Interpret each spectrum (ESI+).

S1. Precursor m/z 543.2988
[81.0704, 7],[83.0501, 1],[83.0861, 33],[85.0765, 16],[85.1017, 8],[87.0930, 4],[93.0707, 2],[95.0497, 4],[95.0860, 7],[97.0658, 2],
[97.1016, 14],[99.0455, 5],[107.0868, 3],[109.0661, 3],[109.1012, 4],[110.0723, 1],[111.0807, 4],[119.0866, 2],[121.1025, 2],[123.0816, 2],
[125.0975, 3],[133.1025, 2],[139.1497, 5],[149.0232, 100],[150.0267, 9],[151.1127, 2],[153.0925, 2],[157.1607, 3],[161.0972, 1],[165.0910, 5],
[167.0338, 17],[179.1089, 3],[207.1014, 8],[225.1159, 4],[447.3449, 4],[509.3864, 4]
Low-mass fragments fit 97.1016 C7H13+, 95.0860 C7H11+, 85.1017 C6H13+, 85.0765 C4H9N2+, 83.0861 C6H11+, 81.0704 C6H9+. Formula: undetermined. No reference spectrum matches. RT 364 s.

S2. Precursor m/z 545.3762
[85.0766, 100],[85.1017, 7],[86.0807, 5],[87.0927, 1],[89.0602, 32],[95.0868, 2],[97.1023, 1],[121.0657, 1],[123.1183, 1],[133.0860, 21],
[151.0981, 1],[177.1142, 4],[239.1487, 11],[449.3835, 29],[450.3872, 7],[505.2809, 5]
Low-mass fragments fit 89.0602 C4H9O2+, 85.1017 C6H13+, 85.0766 C4H9N2+. Formula: undetermined. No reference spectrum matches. RT 374 s.

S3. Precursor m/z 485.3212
[81.0704, 10] C6H9+,[83.0867, 7],[85.0658, 2] C5H9O+,[85.0771, 2],[85.1023, 2],[89.0611, 6],[93.0710, 6],[95.0859, 12] C7H11+,[97.0657, 3] C6H9O+,[97.1024, 6],
[99.0445, 16] C5H7O2+,[107.0868, 6],[109.1024, 6],[119.0868, 5],[121.0662, 5],[121.1029, 6],[123.0815, 2],[133.1026, 8],[135.1180, 4],[147.1172, 3] C11H15+,
[149.0978, 5],[151.1132, 2],[157.1029, 3],[159.1184, 2],[167.1083, 2],[171.0076, 6],[175.1113, 10] C12H15O+,[189.0156, 21] C8H6NaO4+,[193.1227, 9] C12H17O2+,[195.1038, 2],
[197.1541, 8] C12H21O2+,[209.1191, 2],[329.1721, 22] C18H26NaO4+,[330.1808, 7] C18H27NaO4+•,[345.1674, 9] C18H26NaO5+,[485.3224, 100] precursor
Best ion formula, uncertain: C28H46NaO5+. This ion alone may not settle the call. Estimated probability 0.72. RT 357 s.

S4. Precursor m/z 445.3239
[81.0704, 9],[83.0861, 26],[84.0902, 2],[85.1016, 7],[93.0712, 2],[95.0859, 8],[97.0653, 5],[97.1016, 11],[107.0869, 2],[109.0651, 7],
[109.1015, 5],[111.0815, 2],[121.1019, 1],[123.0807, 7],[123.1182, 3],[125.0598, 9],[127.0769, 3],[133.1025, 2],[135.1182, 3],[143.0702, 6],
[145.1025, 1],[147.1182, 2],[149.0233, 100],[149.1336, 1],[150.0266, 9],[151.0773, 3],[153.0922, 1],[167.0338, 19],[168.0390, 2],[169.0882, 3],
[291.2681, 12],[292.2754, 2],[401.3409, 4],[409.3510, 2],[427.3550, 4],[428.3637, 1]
Low-mass fragments fit 143.0702 C7H11O3+, 125.0598 C7H9O2+, 109.1015 C8H13+, 109.0651 C7H9O+, 97.1016 C7H13+, 97.0653 C6H9O+, 95.0859 C7H11+, 85.1016 C6H13+, 83.0861 C6H11+, 81.0704 C6H9+. Formula: undetermined. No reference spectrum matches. RT 360 s.

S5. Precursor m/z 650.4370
[81.0704, 7] C6H9+,[83.0861, 5] C6H11+,[86.0969, 9] C5H12N+,[93.0704, 5] C7H9+,[95.0496, 3],[95.0860, 10] C7H11+,[97.0654, 3],[97.1016, 5] C7H13+,[105.0703, 3],[107.0858, 8] C8H11+,
[109.0650, 4],[109.1014, 9] C8H13+,[111.0807, 3],[119.0856, 4] C9H11+,[121.1014, 5],[123.0805, 3],[123.1169, 3],[124.9998, 4],[125.0962, 7],[133.1011, 4],
[135.0807, 3],[135.1170, 4] C10H15+,[137.1324, 2],[145.1010, 3],[147.1168, 3],[149.0958, 4],[149.1328, 2],[151.1115, 4],[153.0909, 3],[159.1170, 2],
[163.1113, 2],[184.0733, 100] C5H15NO4P+,[185.0766, 4],[189.1119, 3],[227.1260, 4],[650.4355, 7] precursor
Best ion formula, uncertain: C33H65NO9P+. Estimated probability 0.58. RT 337 s.

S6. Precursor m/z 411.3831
[79.0558, 1],[81.0703, 10] C6H9+,[83.0869, 10],[85.0773, 3],[85.1017, 15] C6H13+,[95.0864, 5] C7H11+,[97.1020, 2],[109.1014, 100] C8H13+,[110.1051, 11],[125.1338, 6],
[127.1127, 3],[145.1026, 2],[157.1023, 2],[163.1132, 2],[187.0767, 2],[201.0930, 3],[215.1083, 3],[217.0162, 1],[299.2030, 3],[313.2161, 11],
[314.2229, 3],[327.2317, 23],[328.2385, 5],[341.2525, 7],[342.2540, 2],[350.1358, 2]
Ion C26H51O3+, likely [M+H]+ of C26H50O3; structure open. Estimated probability 0.82. RT 372 s.

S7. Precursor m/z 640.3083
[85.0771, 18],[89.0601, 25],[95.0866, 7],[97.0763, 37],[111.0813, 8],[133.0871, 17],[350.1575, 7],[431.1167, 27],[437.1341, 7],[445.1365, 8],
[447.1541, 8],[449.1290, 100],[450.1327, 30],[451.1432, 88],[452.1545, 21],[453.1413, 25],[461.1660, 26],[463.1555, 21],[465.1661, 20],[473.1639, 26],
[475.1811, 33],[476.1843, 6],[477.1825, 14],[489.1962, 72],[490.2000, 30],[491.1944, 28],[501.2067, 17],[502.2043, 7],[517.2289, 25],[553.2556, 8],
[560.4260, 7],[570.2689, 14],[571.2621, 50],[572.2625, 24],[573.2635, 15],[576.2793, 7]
Low-mass fragments fit 97.0763 C5H9N2+, 89.0601 C4H9O2+. Formula: undetermined. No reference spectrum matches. RT 377 s.

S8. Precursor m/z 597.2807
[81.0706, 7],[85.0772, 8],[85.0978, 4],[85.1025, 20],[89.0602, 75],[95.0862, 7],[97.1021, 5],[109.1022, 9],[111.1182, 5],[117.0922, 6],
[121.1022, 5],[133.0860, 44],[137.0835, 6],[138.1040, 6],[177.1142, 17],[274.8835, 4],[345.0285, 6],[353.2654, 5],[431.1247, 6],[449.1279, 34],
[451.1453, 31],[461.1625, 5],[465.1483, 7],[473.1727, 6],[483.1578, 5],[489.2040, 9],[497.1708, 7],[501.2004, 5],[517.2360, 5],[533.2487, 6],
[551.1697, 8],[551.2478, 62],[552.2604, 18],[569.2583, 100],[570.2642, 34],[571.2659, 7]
Precursor loses CH3NO to 552.2604. Low-mass fragments fit 95.0862 C7H11+, 89.0602 C4H9O2+, 81.0706 C6H9+. Formula: undetermined. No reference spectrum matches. RT 377 s.

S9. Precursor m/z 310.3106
[81.0704, 7] C6H9+,[83.0861, 8] C6H11+,[85.0654, 2],[85.1017, 7] C6H13+,[88.0769, 3],[89.0606, 3],[93.0713, 4],[95.0858, 10] C7H11+,[97.1016, 8] C7H13+,[99.0453, 3],
[107.0859, 5] C8H11+,[109.1014, 6] C8H13+,[111.0816, 2],[111.1176, 2],[121.1014, 5],[123.0815, 2],[123.1185, 4],[125.0974, 3],[127.1127, 2],[133.0866, 1],
[135.1184, 4],[137.0971, 1],[139.1130, 1],[149.0972, 1],[149.1345, 1],[153.1292, 1],[193.1604, 1],[199.9673, 1],[228.2116, 2],[228.2320, 60] C14H30NO+ loss of C6H10,
[229.2353, 11],[239.1520, 5],[270.2512, 5],[270.2789, 100] C17H36NO+ loss of C3H4,[271.2818, 10],[310.3102, 67] precursor
Ion C20H40NO+, likely [M+H]+ of C20H39NO; structure open. Estimated probability 0.78. RT 353 s.

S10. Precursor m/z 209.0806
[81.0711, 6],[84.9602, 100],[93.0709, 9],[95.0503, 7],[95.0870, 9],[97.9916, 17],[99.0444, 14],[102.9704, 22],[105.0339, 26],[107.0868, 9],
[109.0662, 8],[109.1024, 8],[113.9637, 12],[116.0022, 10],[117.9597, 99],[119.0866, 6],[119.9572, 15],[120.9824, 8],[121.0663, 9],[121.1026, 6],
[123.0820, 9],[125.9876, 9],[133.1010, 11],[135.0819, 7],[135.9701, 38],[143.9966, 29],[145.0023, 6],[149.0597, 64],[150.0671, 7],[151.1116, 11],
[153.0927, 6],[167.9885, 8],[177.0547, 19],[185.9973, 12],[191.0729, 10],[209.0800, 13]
Composition C11H13O4+; not identified further. Some main peaks are unassigned, so the spectrum may be mixed. RT 472 s.

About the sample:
Listed for the study as a whole: Homo sapiens, environmental samples
Acquired on: Orbitrap (Q-Exactive)
Preparation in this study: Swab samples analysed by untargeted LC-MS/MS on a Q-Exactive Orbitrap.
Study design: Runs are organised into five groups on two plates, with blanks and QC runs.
This injection: material: swab
